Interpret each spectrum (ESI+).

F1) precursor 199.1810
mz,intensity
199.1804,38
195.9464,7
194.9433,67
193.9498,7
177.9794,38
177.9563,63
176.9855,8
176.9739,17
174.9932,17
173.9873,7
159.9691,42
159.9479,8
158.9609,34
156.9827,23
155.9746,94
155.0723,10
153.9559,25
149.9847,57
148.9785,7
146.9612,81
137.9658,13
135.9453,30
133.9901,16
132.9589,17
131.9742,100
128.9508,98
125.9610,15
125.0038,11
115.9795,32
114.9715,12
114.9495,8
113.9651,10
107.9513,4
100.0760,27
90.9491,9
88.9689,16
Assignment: Likely inorganic or metal-containing ion. This scan alone may not settle the call. Eluted at 0.2 min.

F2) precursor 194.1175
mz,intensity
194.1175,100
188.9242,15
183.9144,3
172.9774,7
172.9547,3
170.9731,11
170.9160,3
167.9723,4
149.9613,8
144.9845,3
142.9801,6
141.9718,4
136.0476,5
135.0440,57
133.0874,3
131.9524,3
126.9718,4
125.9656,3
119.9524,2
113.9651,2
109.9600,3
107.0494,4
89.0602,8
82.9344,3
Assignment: Fragment formulas: 135.0440 C8H7O2+, 107.0494 C7H7O+. Tentative composition C11H16NO2+. Eluted at 0.2 min.

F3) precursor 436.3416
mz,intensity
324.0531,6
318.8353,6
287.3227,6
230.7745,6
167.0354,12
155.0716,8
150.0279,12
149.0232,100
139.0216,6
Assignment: Fragments: 167.0354 C8H7O4+, 149.0232 C8H5O3+. Ion C26H46NO4+, likely [M+NH4]+ of C26H42O4; structure open. Class: Benzene and substituted derivatives. Eluted at 0.2 min.
Structure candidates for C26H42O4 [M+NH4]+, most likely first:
- Dinonyl phthalate, CCCCCCCCCOC(=O)c1ccccc1C(=O)OCCCCCCCCC (10%)
- dinonan-2-yl benzene-1,3-dicarboxylate, CCCCCCCC(C)OC(=O)c1cccc(C(=O)OC(C)CCCCCCC)c1 (3%)
- Di(2,6-dimethyl-4-heptyl) phthalate, CC(C)CC(CC(C)C)OC(=O)c1ccccc1C(=O)OC(CC(C)C)CC(C)C (3%)
- something else (84%)

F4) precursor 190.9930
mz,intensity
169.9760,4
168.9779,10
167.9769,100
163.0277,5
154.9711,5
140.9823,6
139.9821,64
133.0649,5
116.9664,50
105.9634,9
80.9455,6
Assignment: Likely inorganic or metal-containing ion. Eluted at 0.2 min.

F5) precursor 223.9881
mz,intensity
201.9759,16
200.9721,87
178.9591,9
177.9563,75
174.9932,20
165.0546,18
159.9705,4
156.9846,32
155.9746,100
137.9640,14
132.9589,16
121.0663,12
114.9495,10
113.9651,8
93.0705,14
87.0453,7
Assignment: Likely inorganic or metal-containing ion. Eluted at 0.2 min.

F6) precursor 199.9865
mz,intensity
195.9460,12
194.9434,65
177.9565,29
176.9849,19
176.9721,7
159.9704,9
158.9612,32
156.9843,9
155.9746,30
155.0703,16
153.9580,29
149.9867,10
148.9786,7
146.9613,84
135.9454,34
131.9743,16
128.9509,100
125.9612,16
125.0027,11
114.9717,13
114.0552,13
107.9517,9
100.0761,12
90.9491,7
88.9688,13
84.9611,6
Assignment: Likely inorganic or metal-containing ion. Eluted at 0.2 min.

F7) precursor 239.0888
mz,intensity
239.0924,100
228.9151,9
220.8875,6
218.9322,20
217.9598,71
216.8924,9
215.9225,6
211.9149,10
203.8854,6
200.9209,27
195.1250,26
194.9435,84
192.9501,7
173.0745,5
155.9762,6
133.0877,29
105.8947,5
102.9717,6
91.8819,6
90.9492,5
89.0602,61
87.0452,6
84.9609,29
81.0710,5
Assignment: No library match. No confident formula. Low-mass fragments fit 89.0602 C4H9O2+, 87.0452 C4H7O2+, 81.0710 C6H9+. Possible markers: 89.0602 (polyethylene glycol unit). Eluted at 0.2 min.

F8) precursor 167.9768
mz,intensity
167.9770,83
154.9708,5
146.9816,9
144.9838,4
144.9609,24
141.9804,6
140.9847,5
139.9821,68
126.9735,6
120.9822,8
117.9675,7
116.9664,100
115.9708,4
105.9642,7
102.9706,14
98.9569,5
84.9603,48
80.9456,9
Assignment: Likely inorganic or metal-containing ion. Eluted at 0.2 min.

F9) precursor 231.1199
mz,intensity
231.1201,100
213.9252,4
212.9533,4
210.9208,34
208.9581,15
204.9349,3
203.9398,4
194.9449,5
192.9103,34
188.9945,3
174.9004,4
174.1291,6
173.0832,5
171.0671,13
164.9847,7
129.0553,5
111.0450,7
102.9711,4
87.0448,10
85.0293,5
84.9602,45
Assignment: Tentative composition C9H20NaO5+. This scan alone may not settle the call. Some main peaks are unassigned, so the spectrum may be mixed. Eluted at 0.3 min.

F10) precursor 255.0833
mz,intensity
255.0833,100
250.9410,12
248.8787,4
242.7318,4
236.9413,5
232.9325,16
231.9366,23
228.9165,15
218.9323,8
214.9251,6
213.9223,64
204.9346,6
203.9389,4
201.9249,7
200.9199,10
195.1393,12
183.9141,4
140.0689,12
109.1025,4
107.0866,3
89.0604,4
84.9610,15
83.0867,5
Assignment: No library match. No confident formula. Low-mass fragments fit 109.1025 C8H13+, 89.0604 C4H9O2+, 83.0867 C6H11+. Eluted at 0.3 min.

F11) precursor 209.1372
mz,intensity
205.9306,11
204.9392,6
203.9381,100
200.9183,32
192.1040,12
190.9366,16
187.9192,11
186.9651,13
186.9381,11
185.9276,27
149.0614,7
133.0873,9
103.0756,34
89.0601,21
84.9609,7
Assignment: Peaks explained: 103.0756 C5H11O2+, 89.0601 C4H9O2+. The ion is C9H21O5+. Some main peaks are unassigned, so the spectrum may be mixed. Eluted at 0.3 min.

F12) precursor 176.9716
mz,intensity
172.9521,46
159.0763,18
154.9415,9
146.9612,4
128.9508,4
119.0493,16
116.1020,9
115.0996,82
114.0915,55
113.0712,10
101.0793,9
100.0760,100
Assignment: Probably not a sample metabolite as such: iron adduct ion, FeC3H7NO4+. This scan alone may not settle the call. Eluted at 0.3 min.

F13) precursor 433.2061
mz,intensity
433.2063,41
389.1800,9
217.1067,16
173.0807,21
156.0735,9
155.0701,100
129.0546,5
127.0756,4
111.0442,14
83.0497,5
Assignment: Fragment formulas: 389.1800 C18H29O9+, 217.1067 C10H17O5+, 173.0807 C8H13O4+, 111.0442 C6H7O2+. Tentatively 1,4,7,14,17,20-hexaoxacyclohexacosane-8,13,21,26-tetrone, O=C1CCCCC(=O)OCCOCCOC(=O)CCCCC(=O)OCCOCCO1 (C20H32O10, [M+H]+). Class: Carboxylic acids and derivatives. Eluted at 0.3 min.
Structure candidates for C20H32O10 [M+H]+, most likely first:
- 1,4,7,14,17,20-hexaoxacyclohexacosane-8,13,21,26-tetrone, O=C1CCCCC(=O)OCCOCCOC(=O)CCCCC(=O)OCCOCCO1 (67%)
- something else (33%)

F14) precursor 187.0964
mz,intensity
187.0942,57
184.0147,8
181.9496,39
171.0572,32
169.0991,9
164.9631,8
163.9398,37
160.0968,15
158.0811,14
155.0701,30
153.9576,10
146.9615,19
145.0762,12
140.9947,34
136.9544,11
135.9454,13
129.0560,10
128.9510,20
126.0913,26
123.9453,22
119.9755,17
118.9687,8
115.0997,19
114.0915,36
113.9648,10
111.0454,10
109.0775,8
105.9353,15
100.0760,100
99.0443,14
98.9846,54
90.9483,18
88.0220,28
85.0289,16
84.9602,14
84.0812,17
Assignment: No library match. No confident formula. Low-mass fragments fit 111.0454 C6H7O2+, 85.0289 C4H5O2+, 84.0812 C5H10N+. Possible markers: 84.0812 (lysine or pipecolate immonium). Eluted at 0.3 min.

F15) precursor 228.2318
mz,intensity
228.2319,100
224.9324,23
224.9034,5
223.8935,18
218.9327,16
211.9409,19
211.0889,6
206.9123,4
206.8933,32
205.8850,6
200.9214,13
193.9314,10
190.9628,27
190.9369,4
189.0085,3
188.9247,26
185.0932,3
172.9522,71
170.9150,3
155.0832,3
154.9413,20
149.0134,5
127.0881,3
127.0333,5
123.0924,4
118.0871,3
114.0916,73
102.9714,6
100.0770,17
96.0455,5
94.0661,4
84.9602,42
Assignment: Tentative composition C14H30NO+. This scan alone may not settle the call. Some main peaks are unassigned, so the spectrum may be mixed. Eluted at 0.3 min.

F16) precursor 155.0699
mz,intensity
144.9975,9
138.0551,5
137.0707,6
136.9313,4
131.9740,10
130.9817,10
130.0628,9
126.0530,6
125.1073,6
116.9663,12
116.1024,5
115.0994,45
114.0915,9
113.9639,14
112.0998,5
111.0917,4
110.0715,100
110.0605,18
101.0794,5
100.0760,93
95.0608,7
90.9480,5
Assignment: Tentative composition C8H11O3+. May be an in-source fragment. Eluted at 0.3 min.

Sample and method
Sample origin: Homo sapiens
Acquired on: Q Exactive
Preparation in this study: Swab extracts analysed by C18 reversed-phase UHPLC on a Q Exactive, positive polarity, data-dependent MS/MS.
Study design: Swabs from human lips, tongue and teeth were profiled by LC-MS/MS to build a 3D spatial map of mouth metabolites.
Material: mouth swab
Method: C18 RP-UHPLC, Q Exactive, positive mode
Study: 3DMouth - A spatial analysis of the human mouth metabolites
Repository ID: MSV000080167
